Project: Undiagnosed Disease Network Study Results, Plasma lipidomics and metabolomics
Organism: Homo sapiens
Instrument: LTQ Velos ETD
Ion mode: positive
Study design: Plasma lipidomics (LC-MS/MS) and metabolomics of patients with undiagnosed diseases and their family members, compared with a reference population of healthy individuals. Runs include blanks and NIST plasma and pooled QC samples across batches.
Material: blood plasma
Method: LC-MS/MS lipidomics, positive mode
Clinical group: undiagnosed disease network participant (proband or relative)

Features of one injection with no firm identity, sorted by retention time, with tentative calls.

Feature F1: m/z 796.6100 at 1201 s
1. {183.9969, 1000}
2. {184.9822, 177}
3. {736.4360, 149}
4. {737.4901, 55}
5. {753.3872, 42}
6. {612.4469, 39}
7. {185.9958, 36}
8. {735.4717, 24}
Tentative composition C46H85NO7P+. What was isolated is the M+2 isotope of that ion.

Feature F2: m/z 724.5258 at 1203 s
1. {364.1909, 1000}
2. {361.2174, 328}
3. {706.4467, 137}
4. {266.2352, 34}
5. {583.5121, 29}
A weak lead: PE 36:3, C41H76NO8P, [M+H-H2O]+. (p = 0.70).
Fragment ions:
  364.1909 C23H26NO3+

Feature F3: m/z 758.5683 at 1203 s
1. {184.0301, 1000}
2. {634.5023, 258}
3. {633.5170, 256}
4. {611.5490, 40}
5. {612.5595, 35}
Tentative composition C42H81NO8P+. Class: Glycerophospholipids. A better scan would help confirm this. (p = 0.83)

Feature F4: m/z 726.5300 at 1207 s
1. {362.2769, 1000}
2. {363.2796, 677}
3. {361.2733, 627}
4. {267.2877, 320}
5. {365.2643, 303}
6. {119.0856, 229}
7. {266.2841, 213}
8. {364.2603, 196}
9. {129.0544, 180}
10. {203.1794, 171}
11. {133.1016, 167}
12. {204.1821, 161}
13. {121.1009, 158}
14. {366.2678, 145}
Fragments with one fitting formula: 133.1016 C10H13+, 129.0544 C6H9O3+, 121.1009 C9H13+, 119.0856 C9H11+. Formula: undetermined. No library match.

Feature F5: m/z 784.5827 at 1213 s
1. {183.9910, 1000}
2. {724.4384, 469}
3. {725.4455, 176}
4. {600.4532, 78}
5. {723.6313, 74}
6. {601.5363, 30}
Tentative composition C44H83NO8P+. (p = 0.72).
Fragment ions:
  183.9910 C7H5O4P+•

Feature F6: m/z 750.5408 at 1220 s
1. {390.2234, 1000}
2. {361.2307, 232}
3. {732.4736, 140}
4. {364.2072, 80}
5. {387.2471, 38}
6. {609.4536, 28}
Tentative composition C43H77NO7P+. A better scan would help confirm this.

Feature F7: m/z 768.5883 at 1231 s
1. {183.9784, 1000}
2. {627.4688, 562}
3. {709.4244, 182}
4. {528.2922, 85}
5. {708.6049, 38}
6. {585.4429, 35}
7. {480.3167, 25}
Tentative composition C44H83NO7P+. A better scan would help confirm this. (p = 0.78)

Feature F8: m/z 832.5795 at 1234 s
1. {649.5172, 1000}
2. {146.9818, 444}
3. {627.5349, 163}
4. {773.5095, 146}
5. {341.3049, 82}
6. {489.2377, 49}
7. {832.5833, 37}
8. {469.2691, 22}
A weak lead: PC 38:4, C46H84NO8P, [M+Na]+. (p = 0.50).
Fragment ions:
  146.9818 C2H5NaO4P+
  341.3049 C21H41O3+
  489.2377 C25H39NaO6P+
  627.5349 C41H71O4+
  773.5095 C43H75NaO8P+ (C3H9N lost)
  832.5833 precursor

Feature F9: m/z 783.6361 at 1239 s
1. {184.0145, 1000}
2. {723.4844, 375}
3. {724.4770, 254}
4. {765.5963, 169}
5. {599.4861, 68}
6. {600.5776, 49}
Probably SM 40:3;O2, C45H87N2O6P, as [M+H]+. A better scan would help confirm this. (p = 0.71)

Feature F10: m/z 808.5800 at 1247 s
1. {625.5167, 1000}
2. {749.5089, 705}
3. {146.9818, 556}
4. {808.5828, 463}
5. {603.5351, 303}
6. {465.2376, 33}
Tentative composition C44H84NNaO8P+. (p = 0.64).
Fragment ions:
  146.9818 C2H5NaO4P+
  603.5351 C39H71O4+
  749.5089 C41H75NaO8P+ (C3H9N lost)
  808.5828 precursor

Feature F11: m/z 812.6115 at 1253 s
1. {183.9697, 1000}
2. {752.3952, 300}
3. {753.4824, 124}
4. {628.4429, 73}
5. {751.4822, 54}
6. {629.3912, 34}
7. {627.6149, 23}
Tentative composition C46H87NO8P+. A better scan would help confirm this. Some main peaks are unassigned, so the spectrum may be mixed.

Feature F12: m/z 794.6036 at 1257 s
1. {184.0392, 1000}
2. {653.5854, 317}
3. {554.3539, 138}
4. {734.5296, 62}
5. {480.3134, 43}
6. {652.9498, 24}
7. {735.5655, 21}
Tentative composition C46H85NO7P+.
Fragment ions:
  184.0392 C11H6NO2+
  653.5854 C44H77O3+

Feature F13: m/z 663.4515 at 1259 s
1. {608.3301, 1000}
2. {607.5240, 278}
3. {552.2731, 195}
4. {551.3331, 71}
Ion formula C42H64O4P+; adduct and structure open. A better scan would help confirm this. Some main peaks are unassigned, so the spectrum may be mixed.

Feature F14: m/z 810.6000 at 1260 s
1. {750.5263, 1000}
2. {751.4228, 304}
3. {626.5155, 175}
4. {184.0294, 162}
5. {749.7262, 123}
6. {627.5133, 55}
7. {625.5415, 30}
Tentative composition C46H85NO8P+.

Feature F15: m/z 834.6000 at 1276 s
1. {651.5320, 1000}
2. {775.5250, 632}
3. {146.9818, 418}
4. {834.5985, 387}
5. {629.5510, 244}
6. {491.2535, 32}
Tentative composition C46H86NNaO8P+. (p = 0.59).
Fragment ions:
  146.9818 C2H5NaO4P+
  629.5510 C41H73O4+
  775.5250 C43H77NaO8P+ (C3H9N lost)
  834.5985 precursor
